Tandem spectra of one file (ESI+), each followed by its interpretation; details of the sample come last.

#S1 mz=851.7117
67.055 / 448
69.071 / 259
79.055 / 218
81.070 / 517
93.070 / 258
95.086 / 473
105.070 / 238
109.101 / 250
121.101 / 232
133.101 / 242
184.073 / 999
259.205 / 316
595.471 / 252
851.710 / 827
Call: Low-mass fragments fit 133.101 C10H13+, 121.101 C9H13+, 109.101 C8H13+, 105.070 C8H9+, 95.086 C7H11+, 93.070 C7H9+, 81.070 C6H9+, 79.055 C6H7+, 69.071 C5H9+, 67.055 C5H7+. Formula: undetermined. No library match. tR 990 s.

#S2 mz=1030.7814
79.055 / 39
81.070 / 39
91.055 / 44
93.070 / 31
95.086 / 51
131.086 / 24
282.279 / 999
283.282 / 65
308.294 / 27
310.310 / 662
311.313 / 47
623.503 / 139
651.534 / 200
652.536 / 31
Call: Best ion formula, uncertain: C61H109NO9P+. A better scan would help confirm this. tR 991 s.

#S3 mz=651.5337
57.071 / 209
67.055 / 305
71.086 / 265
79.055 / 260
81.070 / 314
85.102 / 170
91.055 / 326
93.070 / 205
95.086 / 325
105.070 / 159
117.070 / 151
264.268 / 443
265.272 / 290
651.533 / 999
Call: Best ion formula, uncertain: C43H71O4+. A better scan would help confirm this. tR 991 s.
Peaks:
- m/z 651.533 C43H71O4+ (precursor)
- m/z 117.070 C9H9+
- m/z 105.070 C8H9+
- m/z 95.086 C7H11+
- m/z 93.070 C7H9+
- m/z 91.055 C7H7+
- m/z 85.102 C6H13+
- m/z 81.070 C6H9+
- m/z 79.055 C6H7+
- m/z 71.086 C5H11+
- m/z 67.055 C5H7+
- m/z 57.071 C4H9+

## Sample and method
Organism or sample type: Homo sapiens
MS platform: Q-Exactive MS
Study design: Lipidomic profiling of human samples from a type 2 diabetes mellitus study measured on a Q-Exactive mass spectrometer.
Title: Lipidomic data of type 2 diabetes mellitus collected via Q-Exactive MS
